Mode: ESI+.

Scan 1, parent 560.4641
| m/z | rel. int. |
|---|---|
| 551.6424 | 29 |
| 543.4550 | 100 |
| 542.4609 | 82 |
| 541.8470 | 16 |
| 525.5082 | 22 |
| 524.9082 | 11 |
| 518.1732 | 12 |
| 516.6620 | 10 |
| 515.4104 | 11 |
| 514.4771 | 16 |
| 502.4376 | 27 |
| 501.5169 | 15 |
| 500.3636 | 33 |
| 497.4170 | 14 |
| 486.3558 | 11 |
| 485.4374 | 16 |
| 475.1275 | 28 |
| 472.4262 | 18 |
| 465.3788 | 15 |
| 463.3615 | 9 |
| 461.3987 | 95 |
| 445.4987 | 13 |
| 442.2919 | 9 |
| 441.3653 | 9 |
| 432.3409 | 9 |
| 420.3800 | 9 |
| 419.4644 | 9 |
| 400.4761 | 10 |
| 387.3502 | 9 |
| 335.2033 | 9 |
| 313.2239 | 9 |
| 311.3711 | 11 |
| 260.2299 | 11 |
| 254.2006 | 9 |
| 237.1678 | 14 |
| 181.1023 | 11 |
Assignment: Tentative composition C35H62NO4+. Retention time: 5315 s.

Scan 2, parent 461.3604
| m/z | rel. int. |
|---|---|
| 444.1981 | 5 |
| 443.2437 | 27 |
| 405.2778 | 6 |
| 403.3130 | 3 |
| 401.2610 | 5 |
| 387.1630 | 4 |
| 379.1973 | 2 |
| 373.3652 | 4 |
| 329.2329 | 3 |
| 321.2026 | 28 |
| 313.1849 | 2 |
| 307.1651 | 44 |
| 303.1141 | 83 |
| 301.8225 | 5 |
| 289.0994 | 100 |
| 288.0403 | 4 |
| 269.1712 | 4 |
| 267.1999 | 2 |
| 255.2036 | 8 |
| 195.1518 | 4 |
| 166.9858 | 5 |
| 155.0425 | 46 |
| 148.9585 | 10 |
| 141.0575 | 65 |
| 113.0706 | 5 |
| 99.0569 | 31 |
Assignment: Tentative composition C29H49O4+. A better scan would help confirm this. Some main peaks are unassigned, so the spectrum may be mixed. Retention time: 5317 s.

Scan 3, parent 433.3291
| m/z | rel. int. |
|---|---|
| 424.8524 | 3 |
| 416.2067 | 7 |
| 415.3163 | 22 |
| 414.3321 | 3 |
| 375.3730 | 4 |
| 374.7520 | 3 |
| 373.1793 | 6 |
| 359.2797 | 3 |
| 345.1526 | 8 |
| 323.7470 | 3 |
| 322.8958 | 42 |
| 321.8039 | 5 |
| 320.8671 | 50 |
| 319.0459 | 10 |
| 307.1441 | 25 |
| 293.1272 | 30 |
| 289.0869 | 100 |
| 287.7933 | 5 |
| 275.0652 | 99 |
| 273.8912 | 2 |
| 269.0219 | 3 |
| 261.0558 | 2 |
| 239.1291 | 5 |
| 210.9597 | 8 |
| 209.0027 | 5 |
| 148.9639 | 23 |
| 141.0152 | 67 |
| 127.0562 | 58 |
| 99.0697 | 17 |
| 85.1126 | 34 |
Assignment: Tentative composition C27H45O4+. A better scan would help confirm this. Some main peaks are unassigned, so the spectrum may be mixed. Retention time: 5318 s.

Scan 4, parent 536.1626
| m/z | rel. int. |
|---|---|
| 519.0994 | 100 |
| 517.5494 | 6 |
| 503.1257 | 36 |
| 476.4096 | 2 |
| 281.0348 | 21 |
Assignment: Reads as siloxane background ion. A better scan would help confirm this. Retention time: 5321 s.

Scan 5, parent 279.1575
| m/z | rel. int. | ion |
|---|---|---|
| 261.2179 | 33 |  |
| 261.1410 | 10 |  |
| 243.2104 | 13 |  |
| 237.0809 | 9 |  |
| 221.1865 | 10 |  |
| 221.1134 | 26 |  |
| 219.1729 | 8 |  |
| 219.1348 | 10 |  |
| 203.1769 | 10 |  |
| 201.0437 | 11 |  |
| 193.1573 | 9 | C13H21O+ (loss of C3H2O3) |
| 191.1418 | 8 | C13H19O+ (loss of C3H4O3) |
| 191.1040 | 17 |  |
| 179.1431 | 10 | C12H19O+ (loss of C4H4O3) |
| 177.1618 | 9 |  |
| 177.1273 | 14 | C12H17O+ (loss of C4H6O3) |
| 163.1107 | 9 | C11H15O+ (loss of C5H8O3) |
| 161.1320 | 8 | C12H17+ (loss of C4H6O4) |
| 151.1480 | 9 | C11H19+ (loss of C5H4O4) |
| 151.1116 | 15 | C10H15O+ (loss of C6H8O3) |
| 149.1317 | 15 | C11H17+ (loss of C5H6O4) |
| 149.0227 | 100 | C8H5O3+ (loss of C8H18O) |
| 139.1112 | 15 | C9H15O+ (loss of C7H8O3) |
| 137.1317 | 11 | C10H17+ (loss of C6H6O4) |
| 137.0954 | 36 | C9H13O+ (loss of C7H10O3) |
| 135.1159 | 13 | C10H15+ (loss of C6H8O4) |
| 134.9783 | 9 |  |
| 125.0952 | 10 | C8H13O+ (loss of C8H10O3) |
| 123.1162 | 16 | C9H15+ (loss of C7H8O4) |
| 123.0798 | 24 | C8H11O+ (loss of C8H12O3) |
| 121.1007 | 23 | C9H13+ (loss of C7H10O4) |
| 116.9673 | 17 |  |
| 109.1008 | 32 | C8H13+ (loss of C8H10O4) |
| 107.0852 | 12 | C8H11+ (loss of C8H12O4) |
| 97.0647 | 8 | C6H9O+ (loss of C10H14O3) |
| 95.0852 | 23 | C7H11+ (loss of C9H12O4) |
Assignment: Ion C16H23O4+, likely [M+H]+ of C16H22O4; structure open. Class: Benzene and substituted derivatives. Retention time: 5322 s.
Ranked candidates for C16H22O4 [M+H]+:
Dibutyl phthalate, CCCCOC(=O)c1ccccc1C(=O)OCCCC 0.30
Diisobutyl phthalate, CC(C)COC(=O)c1ccccc1C(=O)OCC(C)C 0.07
di-sec-butyl phthalate, CCC(C)OC(=O)c1ccccc1C(=O)OC(C)CC 0.03
other 0.60

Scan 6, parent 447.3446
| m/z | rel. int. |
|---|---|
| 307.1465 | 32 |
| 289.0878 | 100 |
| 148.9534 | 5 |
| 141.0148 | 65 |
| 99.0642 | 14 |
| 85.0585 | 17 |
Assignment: Tentative composition C28H47O4+. A better scan would help confirm this. Some main peaks are unassigned, so the spectrum may be mixed. Retention time: 5332 s.

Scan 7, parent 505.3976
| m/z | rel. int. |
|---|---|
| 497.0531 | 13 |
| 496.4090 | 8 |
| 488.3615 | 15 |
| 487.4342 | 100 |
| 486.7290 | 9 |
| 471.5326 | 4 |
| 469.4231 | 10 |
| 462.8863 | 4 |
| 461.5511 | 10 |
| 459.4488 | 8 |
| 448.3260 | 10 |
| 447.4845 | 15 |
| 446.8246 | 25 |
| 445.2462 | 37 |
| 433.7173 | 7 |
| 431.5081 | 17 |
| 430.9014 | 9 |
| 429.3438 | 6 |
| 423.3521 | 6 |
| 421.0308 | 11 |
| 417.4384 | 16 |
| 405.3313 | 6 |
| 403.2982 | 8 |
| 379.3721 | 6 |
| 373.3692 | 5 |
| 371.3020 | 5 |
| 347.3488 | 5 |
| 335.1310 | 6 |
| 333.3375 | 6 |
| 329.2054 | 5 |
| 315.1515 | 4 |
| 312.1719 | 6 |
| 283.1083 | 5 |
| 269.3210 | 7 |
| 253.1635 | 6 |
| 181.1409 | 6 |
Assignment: Tentative composition C30H53N2O4+. A better scan would help confirm this. Some main peaks are unassigned, so the spectrum may be mixed. Retention time: 5332 s.

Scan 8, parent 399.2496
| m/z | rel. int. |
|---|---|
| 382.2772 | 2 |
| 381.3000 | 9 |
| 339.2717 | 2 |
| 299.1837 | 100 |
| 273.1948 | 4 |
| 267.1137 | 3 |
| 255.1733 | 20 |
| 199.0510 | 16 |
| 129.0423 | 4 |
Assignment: Composition C18H40O7P+; not identified further. A better scan would help confirm this. Retention time: 5343 s.

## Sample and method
Organism: Mus musculus
MS platform: LTQ Orbitrap Velos
Method: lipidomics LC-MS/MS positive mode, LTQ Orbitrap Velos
Time: 1 days
Material: lung
Title: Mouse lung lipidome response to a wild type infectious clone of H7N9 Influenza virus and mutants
Keywords: omics, lipidomics, H7N9
